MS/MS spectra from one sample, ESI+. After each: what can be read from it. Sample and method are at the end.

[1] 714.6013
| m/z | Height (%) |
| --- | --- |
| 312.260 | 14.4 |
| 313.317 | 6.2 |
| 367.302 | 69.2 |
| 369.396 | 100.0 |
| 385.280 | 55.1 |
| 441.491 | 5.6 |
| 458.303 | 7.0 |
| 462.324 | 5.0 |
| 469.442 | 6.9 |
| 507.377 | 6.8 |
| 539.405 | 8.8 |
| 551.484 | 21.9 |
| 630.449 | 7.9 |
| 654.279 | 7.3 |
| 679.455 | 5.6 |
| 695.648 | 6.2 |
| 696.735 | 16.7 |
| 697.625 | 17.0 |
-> Best ion formula, uncertain: C45H80NO5+. Observed at 26.7 min.

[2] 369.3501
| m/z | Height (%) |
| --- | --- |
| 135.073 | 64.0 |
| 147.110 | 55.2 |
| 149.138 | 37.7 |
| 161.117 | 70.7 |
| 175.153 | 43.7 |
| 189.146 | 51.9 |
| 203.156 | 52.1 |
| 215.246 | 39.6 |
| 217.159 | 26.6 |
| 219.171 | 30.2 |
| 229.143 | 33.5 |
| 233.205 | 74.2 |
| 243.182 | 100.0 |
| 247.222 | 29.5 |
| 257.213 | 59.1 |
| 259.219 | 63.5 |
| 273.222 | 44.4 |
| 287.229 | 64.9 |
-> The ion is C27H45+. This scan alone may not settle the call. Some main peaks are unassigned, so the spectrum may be mixed. Observed at 28.4 min.

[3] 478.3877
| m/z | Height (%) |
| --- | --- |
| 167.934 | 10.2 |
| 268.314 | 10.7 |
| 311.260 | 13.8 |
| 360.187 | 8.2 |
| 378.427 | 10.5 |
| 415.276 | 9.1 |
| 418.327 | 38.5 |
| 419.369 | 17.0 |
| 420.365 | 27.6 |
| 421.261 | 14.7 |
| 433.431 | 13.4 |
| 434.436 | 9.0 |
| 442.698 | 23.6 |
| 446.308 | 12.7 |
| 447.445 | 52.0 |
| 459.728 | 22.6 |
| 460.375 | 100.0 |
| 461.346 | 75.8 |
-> Best ion formula, uncertain: C29H52NO4+. Observed at 27.0 min.

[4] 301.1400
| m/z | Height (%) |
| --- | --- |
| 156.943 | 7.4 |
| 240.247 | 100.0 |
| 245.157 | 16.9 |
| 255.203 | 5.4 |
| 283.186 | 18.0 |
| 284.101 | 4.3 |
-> The ion is C16H22NaO4+. This scan alone may not settle the call. Observed at 27.3 min.

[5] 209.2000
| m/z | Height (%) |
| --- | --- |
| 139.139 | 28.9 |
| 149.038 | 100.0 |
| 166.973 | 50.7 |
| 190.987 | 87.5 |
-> Best ion formula, uncertain: C13H25N2+. This scan alone may not settle the call. Some main peaks are unassigned, so the spectrum may be mixed. Observed at 27.9 min.

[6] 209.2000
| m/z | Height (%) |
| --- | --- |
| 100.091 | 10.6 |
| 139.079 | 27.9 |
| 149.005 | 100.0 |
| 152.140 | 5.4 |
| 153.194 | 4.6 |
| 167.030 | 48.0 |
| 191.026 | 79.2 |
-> Best ion formula, uncertain: C13H25N2+. This scan alone may not settle the call. Some main peaks are unassigned, so the spectrum may be mixed. Observed at 26.9 min.

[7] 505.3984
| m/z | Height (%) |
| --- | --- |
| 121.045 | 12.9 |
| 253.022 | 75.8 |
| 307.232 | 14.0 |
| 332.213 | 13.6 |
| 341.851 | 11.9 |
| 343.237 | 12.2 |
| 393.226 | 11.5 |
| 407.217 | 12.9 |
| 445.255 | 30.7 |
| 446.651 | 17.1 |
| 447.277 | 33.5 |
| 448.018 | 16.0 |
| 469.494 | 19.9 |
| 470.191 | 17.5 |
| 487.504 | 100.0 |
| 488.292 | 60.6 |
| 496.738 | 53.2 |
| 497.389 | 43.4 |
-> Best ion formula, uncertain: C30H53N2O4+. This scan alone may not settle the call. Some main peaks are unassigned, so the spectrum may be mixed. Observed at 27.8 min.

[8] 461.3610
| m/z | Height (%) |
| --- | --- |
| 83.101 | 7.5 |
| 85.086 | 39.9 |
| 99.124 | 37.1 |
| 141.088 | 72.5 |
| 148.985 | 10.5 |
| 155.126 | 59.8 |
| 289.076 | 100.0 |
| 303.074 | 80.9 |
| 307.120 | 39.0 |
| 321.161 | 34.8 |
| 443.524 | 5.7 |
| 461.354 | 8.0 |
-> Best ion formula, uncertain: C29H49O4+. This ion alone may not settle the call. Some main peaks are unassigned, so the spectrum may be mixed. Observed at 27.0 min.

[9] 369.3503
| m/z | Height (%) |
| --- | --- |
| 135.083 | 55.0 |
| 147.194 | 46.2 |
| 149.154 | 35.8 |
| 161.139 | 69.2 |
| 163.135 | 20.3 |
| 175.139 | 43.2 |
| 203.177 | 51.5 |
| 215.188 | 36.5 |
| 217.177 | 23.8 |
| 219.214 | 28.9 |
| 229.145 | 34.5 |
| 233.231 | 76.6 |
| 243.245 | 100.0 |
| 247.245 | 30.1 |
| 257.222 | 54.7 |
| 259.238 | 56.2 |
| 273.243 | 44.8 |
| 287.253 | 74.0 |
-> Best ion formula, uncertain: C27H45+. This scan alone may not settle the call. Some main peaks are unassigned, so the spectrum may be mixed. Observed at 27.8 min.

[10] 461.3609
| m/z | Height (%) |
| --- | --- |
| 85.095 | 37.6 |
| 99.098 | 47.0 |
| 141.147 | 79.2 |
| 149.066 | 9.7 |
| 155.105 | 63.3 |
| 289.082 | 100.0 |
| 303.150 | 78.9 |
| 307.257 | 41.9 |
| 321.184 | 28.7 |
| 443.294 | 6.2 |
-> Best ion formula, uncertain: C29H49O4+. This scan alone may not settle the call. Some main peaks are unassigned, so the spectrum may be mixed. Observed at 26.6 min.

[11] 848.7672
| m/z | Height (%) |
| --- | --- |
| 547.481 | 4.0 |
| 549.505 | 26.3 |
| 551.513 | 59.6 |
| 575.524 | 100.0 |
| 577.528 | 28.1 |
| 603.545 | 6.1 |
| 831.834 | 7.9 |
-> The ion is C53H102NO6+. This scan alone may not settle the call. Observed at 27.7 min.

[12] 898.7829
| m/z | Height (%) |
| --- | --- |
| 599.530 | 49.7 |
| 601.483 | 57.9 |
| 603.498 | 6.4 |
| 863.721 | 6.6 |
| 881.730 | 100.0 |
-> Best ion formula, uncertain: C57H104NO6+. This scan alone may not settle the call. Observed at 27.2 min.

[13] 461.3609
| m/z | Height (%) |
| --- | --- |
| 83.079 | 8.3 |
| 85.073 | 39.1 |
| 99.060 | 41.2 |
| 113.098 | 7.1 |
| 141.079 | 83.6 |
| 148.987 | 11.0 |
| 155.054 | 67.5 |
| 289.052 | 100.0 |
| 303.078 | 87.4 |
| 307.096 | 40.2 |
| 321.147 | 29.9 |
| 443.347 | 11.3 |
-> Best ion formula, uncertain: C29H49O4+. This ion alone may not settle the call. Some main peaks are unassigned, so the spectrum may be mixed. Observed at 27.4 min.

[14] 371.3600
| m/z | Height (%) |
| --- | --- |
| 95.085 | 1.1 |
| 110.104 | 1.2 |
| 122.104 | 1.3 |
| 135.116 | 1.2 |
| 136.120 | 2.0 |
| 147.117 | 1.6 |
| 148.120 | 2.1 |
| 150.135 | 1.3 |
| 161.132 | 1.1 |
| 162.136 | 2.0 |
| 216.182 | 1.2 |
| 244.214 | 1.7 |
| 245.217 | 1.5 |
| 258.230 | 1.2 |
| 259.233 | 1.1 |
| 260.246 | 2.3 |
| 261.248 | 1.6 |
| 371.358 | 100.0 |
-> Fragments with one fitting formula: 161.132 C12H17+, 147.117 C11H15+, 135.116 C10H15+, 95.085 C7H11+. Observed at 28.1 min.

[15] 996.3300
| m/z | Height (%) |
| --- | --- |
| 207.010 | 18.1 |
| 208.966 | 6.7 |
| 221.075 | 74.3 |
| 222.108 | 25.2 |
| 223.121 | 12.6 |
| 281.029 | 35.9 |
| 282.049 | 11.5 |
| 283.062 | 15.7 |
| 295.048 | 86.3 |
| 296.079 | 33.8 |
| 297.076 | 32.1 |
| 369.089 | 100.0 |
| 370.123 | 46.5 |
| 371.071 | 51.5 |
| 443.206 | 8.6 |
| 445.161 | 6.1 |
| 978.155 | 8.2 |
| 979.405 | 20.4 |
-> Reads as siloxane background ion. This scan alone may not settle the call. Observed at 25.4 min.

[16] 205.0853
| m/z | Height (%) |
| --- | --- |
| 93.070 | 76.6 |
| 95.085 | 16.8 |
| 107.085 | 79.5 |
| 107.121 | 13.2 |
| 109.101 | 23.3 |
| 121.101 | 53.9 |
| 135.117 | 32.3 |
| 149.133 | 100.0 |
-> The ion is C12H13O3+. Observed at 28.3 min.
Fragment ions: 93.070 C7H9+; 107.085 C8H11+; 121.101 C9H13+

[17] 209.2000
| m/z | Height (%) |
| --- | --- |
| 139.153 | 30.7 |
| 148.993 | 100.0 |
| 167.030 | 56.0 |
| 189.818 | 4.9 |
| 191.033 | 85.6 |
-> Best ion formula, uncertain: C13H25N2+. This scan alone may not settle the call. Some main peaks are unassigned, so the spectrum may be mixed. Observed at 25.5 min.

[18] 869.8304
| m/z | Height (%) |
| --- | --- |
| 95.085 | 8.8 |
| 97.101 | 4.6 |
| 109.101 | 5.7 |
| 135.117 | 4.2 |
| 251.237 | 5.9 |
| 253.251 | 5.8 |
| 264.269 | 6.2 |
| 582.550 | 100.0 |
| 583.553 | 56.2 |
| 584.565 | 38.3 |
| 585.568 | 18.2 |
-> Fragments with one fitting formula: 109.101 C8H13+, 95.085 C7H11+. Observed at 28.2 min.

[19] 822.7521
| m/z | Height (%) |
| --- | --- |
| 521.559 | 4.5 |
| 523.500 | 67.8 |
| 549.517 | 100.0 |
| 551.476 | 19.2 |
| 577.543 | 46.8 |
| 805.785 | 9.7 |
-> Best ion formula, uncertain: C51H100NO6+. This scan alone may not settle the call. Some main peaks are unassigned, so the spectrum may be mixed. Observed at 27.6 min.

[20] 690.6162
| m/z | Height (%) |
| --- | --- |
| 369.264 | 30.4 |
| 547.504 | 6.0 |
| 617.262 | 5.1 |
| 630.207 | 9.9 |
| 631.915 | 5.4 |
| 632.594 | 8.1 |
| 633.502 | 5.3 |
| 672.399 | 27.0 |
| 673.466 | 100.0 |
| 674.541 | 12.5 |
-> Best ion formula, uncertain: C47H80NO2+. This scan alone may not settle the call. Observed at 28.2 min.

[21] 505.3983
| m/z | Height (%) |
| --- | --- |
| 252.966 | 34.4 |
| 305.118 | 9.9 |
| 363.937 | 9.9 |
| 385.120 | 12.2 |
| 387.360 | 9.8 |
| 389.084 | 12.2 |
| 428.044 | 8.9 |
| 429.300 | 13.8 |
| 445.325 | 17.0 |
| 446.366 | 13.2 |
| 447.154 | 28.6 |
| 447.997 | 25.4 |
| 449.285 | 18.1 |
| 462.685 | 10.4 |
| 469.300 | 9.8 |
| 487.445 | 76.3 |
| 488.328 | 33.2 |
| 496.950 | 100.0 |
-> Best ion formula, uncertain: C30H53N2O4+. This scan alone may not settle the call. Some main peaks are unassigned, so the spectrum may be mixed. Observed at 28.6 min.

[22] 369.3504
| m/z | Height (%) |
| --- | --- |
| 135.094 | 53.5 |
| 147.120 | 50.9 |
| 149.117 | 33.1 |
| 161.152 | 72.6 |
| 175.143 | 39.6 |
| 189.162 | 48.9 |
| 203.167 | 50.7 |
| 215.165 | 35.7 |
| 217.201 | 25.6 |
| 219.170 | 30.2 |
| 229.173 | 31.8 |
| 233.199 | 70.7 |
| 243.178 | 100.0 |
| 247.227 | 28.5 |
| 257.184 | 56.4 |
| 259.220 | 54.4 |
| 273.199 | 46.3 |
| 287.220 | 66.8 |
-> The ion is C27H45+. This scan alone may not settle the call. Some main peaks are unassigned, so the spectrum may be mixed. Observed at 26.7 min.

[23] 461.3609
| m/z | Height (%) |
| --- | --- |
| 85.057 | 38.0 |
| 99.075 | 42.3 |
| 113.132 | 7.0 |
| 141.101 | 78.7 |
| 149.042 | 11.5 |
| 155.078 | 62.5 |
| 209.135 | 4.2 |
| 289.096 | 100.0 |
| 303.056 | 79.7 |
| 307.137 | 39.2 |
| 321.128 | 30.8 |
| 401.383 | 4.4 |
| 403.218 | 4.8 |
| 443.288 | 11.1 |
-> The ion is C29H49O4+. This scan alone may not settle the call. Some main peaks are unassigned, so the spectrum may be mixed. Observed at 25.8 min.

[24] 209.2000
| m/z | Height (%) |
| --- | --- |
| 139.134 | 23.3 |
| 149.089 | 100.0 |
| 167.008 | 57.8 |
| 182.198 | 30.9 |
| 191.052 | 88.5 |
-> Best ion formula, uncertain: C13H25N2+. This scan alone may not settle the call. Some main peaks are unassigned, so the spectrum may be mixed. Observed at 28.4 min.

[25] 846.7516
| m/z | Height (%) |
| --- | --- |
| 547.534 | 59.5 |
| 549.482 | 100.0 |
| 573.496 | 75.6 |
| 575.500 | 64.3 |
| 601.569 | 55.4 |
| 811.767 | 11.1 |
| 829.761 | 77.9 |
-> The ion is C53H100NO6+. Observed at 27.2 min.

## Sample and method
MS platform: LTQ Velos ETD
This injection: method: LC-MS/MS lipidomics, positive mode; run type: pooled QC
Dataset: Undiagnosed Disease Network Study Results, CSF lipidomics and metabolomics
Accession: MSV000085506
